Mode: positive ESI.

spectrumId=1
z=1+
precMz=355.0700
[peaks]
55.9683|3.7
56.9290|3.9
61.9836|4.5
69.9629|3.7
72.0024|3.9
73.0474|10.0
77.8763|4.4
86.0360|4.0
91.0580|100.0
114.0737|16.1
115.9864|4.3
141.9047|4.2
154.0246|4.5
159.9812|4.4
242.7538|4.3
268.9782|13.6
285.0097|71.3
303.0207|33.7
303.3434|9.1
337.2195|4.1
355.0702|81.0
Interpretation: Reads as siloxane background ion. (p = 0.95). Eluted at 608 s.

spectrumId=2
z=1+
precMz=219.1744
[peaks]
53.0394|1.0 C4H5+
57.9973|0.6
65.0050|0.5
95.0497|4.9 C6H7O+
105.0454|1.5
119.0858|0.6 C9H11+
121.1017|0.8 C9H13+ (loss of C6H10O)
141.0005|11.0
145.1014|0.6 C11H13+ (loss of C4H10O)
160.0574|0.5
163.0759|1.0
173.0065|0.5
175.1471|0.5
177.1278|0.6 C12H17O+ (loss of C3H6)
203.1432|10.5 C14H19O+ (loss of CH4)
215.1739|0.6
219.1746|100.0 C15H23O+ (precursor)
Interpretation: C15H23O+; most likely C15H22O as [M+H]+. No structure assigned. (p = 0.86). Eluted at 609 s.

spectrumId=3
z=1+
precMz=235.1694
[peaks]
57.0707|5.5 C4H9+
112.9356|1.0
117.1509|1.0
143.0078|1.1
176.1439|1.5
179.1068|15.8 C11H15O2+ (loss of C4H8)
188.9249|1.4
193.9305|2.3
211.9301|1.0
211.9411|3.5
213.0121|1.8
235.1694|100.0 C15H23O2+ (precursor)
Interpretation: Tentatively 3,5-Ditert-butyl-4-hydroxybenzaldehyde, CC(C)(C)c1cc(C=O)cc(C(C)(C)C)c1O (C15H22O2, [M+H]+). (p = 0.53). Eluted at 611 s.
Candidates for C15H22O2 [M+H]+, with the chance of each: 3,5-Ditert-butyl-4-hydroxybenzaldehyde, CC(C)(C)c1cc(C=O)cc(C(C)(C)C)c1O (53%); not listed (47%)

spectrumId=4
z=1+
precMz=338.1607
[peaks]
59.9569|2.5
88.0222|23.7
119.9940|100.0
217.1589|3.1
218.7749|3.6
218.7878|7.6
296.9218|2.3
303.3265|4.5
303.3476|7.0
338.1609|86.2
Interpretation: Ranked ion formulas (unconfirmed): C18H28NOS2+, score 0.61. If right, neutral C18H27NOS2, [M+H]+. Assuming C18H28NOS2+: fragment formulas: 119.9940 C3H6NS2+, 88.0222 C3H6NS+. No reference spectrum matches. Eluted at 624 s.

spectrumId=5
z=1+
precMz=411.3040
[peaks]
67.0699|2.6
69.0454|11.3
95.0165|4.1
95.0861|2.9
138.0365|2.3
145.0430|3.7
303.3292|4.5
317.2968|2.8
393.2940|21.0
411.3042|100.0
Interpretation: By mass alone: 95.0861 C7H11+, 69.0454 C3H5N2+. Ranked ion formulas (unconfirmed): C23H43N2O2S+, score 0.29. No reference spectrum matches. Eluted at 640 s.

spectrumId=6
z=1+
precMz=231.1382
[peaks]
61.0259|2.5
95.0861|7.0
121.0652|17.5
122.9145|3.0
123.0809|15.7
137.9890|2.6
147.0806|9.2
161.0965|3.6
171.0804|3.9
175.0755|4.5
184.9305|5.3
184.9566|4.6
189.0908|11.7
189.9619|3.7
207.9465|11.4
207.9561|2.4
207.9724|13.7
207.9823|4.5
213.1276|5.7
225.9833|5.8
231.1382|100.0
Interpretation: The ion is C15H19O2+. Eluted at 642 s.

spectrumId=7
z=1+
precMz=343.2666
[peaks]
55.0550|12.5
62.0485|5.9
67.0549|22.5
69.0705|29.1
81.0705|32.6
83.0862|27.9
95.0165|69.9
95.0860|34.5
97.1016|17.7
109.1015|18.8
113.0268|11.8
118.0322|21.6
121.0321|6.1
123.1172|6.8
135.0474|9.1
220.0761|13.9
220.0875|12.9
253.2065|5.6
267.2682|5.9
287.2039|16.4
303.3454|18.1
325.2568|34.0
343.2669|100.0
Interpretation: Mass differences fit H2O to 325.2568. Ranked ion formulas (unconfirmed): C20H39O2S+, score 0.72. Assuming C20H39O2S+: main product ions: 325.2568 C20H37OS+, 135.0474 C5H11O2S+, 123.1172 C9H15+, 121.0321 C4H9O2S+, 109.1015 C8H13+, 97.1016 C7H13+, 95.0860 C7H11+, 95.0165 C2H7O2S+, 83.0862 C6H11+, 81.0705 C6H9+, 69.0705 C5H9+, 67.0549 C5H7+, 55.0550 C4H7+. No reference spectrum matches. Eluted at 655 s.

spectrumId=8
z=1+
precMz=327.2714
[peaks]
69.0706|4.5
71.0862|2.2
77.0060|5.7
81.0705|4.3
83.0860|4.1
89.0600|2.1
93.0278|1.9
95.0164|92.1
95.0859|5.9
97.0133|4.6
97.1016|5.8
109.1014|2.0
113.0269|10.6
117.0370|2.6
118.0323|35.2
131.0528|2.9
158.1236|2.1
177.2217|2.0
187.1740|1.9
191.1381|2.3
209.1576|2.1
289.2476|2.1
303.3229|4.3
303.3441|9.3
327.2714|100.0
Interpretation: By mass alone: 97.1016 C7H13+, 95.0859 C7H11+. No formula scored well. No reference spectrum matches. Eluted at 665 s.

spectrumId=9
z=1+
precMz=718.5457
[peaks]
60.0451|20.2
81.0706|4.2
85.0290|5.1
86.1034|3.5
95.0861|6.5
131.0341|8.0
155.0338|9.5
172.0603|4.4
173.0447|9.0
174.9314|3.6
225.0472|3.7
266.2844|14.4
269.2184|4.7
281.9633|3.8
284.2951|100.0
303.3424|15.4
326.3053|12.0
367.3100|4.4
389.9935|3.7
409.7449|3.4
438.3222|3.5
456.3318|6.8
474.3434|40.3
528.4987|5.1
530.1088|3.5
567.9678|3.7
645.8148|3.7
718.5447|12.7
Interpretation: Ion formula probably C39H76NO10+. Eluted at 669 s.

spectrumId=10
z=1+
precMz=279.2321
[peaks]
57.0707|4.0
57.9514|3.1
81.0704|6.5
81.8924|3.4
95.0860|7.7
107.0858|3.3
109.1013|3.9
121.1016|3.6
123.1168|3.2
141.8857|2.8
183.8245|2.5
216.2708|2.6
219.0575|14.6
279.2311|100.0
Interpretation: By mass alone: 121.1016 C9H13+, 109.1013 C8H13+, 107.0858 C8H11+, 95.0860 C7H11+, 81.0704 C6H9+, 57.0707 C4H9+. No formula scored well. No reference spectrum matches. Eluted at 670 s.

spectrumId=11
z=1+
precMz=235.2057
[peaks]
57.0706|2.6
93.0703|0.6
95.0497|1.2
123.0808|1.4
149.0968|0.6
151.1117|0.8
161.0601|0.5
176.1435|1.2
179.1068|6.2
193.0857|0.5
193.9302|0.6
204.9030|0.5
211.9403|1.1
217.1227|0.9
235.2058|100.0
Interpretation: Ion formula probably C16H27O+. This spectrum alone may not be enough to confirm it. Eluted at 671 s.

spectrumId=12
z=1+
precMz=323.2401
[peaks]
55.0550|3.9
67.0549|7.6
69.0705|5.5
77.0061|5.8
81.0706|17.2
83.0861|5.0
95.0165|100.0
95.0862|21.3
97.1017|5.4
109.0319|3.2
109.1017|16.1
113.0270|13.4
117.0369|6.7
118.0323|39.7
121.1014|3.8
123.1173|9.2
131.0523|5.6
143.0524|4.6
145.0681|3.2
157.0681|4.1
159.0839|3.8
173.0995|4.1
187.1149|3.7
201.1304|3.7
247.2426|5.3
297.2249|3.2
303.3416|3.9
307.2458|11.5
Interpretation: By mass alone: 123.1173 C9H15+, 109.1017 C8H13+, 97.1017 C7H13+, 95.0862 C7H11+, 83.0861 C6H11+, 81.0706 C6H9+, 69.0705 C5H9+, 67.0549 C5H7+. No formula scored well. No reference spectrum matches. Eluted at 675 s.

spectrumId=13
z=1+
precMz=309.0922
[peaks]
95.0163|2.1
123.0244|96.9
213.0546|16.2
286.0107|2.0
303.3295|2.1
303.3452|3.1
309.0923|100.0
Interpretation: C19H14FO3+; most likely C19H13FO3 as [M+H]+. No structure assigned. (p = 0.74). Eluted at 683 s.
Candidates for C19H13FO3 [M+H]+, with the chance of each: (4-fluorophenyl)-[4-(4-hydroxyphenoxy)phenyl]methanone, O=C(c1ccc(F)cc1)c1ccc(Oc2ccc(O)cc2)cc1 (15%); (2-fluorophenyl)-[4-(4-hydroxyphenoxy)phenyl]methanone, O=C(c1ccc(Oc2ccc(O)cc2)cc1)c1ccccc1F (5%); not listed (80%)

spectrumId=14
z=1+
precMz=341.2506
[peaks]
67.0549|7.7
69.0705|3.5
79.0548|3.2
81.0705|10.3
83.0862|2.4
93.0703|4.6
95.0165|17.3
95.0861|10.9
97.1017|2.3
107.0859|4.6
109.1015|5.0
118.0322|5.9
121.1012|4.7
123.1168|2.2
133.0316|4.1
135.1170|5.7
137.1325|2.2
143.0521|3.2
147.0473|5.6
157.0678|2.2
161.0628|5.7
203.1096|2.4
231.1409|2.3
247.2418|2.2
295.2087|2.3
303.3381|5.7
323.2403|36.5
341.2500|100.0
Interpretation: By mass alone: 135.1170 C10H15+, 121.1012 C9H13+, 109.1015 C8H13+, 107.0859 C8H11+, 97.1017 C7H13+, 95.0861 C7H11+, 93.0703 C7H9+, 83.0862 C6H11+, 81.0705 C6H9+, 79.0548 C6H7+, 69.0705 C5H9+, 67.0549 C5H7+. No formula scored well. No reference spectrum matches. Eluted at 686 s.

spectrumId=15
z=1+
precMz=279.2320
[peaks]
57.0708|1.9 C4H9+
67.0550|4.1 C5H7+
71.0498|5.0 C4H7O+
71.0862|2.7 C5H11+
81.0705|5.4 C6H9+
83.0861|3.0 C6H11+
85.0655|2.4 C5H9O+
93.0704|3.0 C7H9+
95.0861|7.0 C7H11+
97.0653|4.1 C6H9O+
99.0809|2.3 C6H11O+
105.0704|2.8 C8H9+
107.0860|3.3 C8H11+
109.0655|2.1 C7H9O+
109.1016|7.2 C8H13+
121.1016|3.0 C9H13+
123.1169|2.5 C9H15+
133.1013|3.4 C10H13+
135.1168|4.2 C10H15+
147.1168|2.0 C11H15+
149.0955|2.0
149.1324|2.3 C11H17+
203.1795|2.8 C15H23+ (loss of C3H8O2)
210.8128|2.0
219.0568|7.4
221.1897|4.8
261.2218|3.6 C18H29O+ (loss of H2O)
279.2317|100.0 C18H31O2+ (precursor)
Interpretation: The ion is C18H31O2+. (p = 1.00). Eluted at 700 s.

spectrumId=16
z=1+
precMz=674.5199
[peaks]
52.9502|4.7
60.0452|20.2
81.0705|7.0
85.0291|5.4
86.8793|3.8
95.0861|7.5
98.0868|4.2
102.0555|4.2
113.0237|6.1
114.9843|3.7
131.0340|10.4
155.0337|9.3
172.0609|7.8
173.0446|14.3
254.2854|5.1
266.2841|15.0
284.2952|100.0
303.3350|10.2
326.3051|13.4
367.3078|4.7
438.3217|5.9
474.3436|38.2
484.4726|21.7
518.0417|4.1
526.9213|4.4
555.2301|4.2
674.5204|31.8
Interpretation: Ion formula probably C37H72NO9+. Eluted at 711 s.

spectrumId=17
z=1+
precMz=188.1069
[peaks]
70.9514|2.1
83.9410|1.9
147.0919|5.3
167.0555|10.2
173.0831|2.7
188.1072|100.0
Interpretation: By mass alone: 173.0831 C9H9N4+, 147.0919 C9H11N2+. No formula scored well. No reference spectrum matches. Eluted at 717 s.

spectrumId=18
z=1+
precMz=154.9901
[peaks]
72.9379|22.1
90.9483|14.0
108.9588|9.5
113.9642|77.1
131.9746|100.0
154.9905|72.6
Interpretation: Reads as inorganic or metal-containing ion. (p = 0.80). Eluted at 722 s.

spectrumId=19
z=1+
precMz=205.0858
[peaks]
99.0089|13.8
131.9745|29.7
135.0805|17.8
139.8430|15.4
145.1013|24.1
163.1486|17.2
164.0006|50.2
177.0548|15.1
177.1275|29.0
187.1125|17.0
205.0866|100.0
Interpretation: Ion formula probably C12H13O3+. Eluted at 745 s.

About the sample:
Acquired on: Orbitrap QExactive HF
Study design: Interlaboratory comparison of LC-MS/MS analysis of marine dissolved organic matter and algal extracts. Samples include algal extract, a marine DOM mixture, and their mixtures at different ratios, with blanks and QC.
This injection: run type: blank
Project: DOM Interlab-LCMS 2021 - lab15
